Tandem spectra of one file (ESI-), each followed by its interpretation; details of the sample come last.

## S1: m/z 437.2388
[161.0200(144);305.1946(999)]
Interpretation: Tentative composition C20H37O10-. A better scan would help confirm this. Observed at 3335 s. Energy setting: 35.

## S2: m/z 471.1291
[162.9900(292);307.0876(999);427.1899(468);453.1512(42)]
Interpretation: The ion is C24H23O10-. A better scan would help confirm this. Some main peaks are unassigned, so the spectrum may be mixed. Observed at 3344 s. Energy setting: 35.

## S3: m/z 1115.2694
[547.1187(221);585.3104(592);623.1199(999) "C34H23O12-";745.2471(575);757.5724(157);1029.7136(146)]
Interpretation: Tentative composition C54H51O26-. A better scan would help confirm this. Confidence 0.71. Observed at 3366 s. Energy setting: 35.

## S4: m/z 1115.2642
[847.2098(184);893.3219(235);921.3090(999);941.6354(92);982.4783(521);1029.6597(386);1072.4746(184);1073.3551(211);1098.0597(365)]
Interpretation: Tentative composition C54H51O26-. A better scan would help confirm this. Some main peaks are unassigned, so the spectrum may be mixed. Observed at 3401 s. Energy setting: 35.

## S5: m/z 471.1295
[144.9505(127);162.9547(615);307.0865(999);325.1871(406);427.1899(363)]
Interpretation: Ranked ion formulas (unconfirmed): C16H29N2O10P2-, score 0.71. If right, neutral C16H30N2O10P2, [M-H]-. Observed at 3407 s. Energy setting: 35.

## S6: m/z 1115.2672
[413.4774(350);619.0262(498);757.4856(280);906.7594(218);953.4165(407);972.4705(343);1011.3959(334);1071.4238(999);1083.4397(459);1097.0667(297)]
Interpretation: Tentative composition C54H51O26-. A better scan would help confirm this. Some main peaks are unassigned, so the spectrum may be mixed. Observed at 3413 s. Energy setting: 35.

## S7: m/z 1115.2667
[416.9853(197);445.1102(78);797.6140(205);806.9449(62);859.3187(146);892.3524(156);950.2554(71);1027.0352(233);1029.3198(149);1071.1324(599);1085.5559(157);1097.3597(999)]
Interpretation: Tentative composition C54H51O26-. A better scan would help confirm this. Some main peaks are unassigned, so the spectrum may be mixed. Observed at 3415 s. Energy setting: 35.

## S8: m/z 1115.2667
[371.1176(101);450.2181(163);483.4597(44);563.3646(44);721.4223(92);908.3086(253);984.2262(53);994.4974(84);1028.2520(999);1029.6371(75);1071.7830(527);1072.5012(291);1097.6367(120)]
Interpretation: Tentative composition C54H51O26-. A better scan would help confirm this. Observed at 3415 s. Energy setting: 35.

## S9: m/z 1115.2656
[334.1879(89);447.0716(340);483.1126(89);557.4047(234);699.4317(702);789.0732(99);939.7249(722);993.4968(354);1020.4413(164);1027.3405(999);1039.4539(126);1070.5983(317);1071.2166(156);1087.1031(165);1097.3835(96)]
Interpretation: Tentative composition C54H51O26-. A better scan would help confirm this. Some main peaks are unassigned, so the spectrum may be mixed. Observed at 3417 s. Energy setting: 35.

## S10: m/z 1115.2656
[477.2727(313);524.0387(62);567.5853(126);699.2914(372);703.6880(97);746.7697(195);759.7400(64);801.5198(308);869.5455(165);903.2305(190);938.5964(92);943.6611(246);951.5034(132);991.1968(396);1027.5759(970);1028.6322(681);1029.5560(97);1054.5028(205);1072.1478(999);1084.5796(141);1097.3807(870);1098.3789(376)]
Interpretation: Tentative composition C54H51O26-. A better scan would help confirm this. Some main peaks are unassigned, so the spectrum may be mixed. Observed at 3418 s. Energy setting: 35.

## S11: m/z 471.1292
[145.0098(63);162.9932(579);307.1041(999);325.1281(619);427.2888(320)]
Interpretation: The ion is C24H23O10-. A better scan would help confirm this. Observed at 3429 s. Energy setting: 35.

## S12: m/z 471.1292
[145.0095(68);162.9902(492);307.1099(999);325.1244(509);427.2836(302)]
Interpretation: The ion is C24H23O10-. A better scan would help confirm this. Observed at 3431 s. Energy setting: 35.

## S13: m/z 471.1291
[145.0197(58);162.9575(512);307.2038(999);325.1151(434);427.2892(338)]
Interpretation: The ion is C24H23O10-. A better scan would help confirm this. Some main peaks are unassigned, so the spectrum may be mixed. Observed at 3434 s. Energy setting: 35.

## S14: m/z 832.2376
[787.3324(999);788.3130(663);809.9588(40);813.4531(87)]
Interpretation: Tentative composition C39H43O20-. What was isolated is the M+1 isotope of that ion. Observed at 3450 s. Energy setting: 35.

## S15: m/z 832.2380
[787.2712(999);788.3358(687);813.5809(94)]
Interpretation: Tentative composition C39H43O20-. What was isolated is the M+1 isotope of that ion. Observed at 3452 s. Energy setting: 35.

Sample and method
Listed for the study as a whole: Petroselinum crispum, blank sample
Acquired on: LTQ-FT (Thermo Fisher Scientific)
Sample metadata: treatment: cultivation shelf grown, 15N labeled; cultivar: Paramount; tissue: shoot
Data set: LC-MS analysis of parsley
Repository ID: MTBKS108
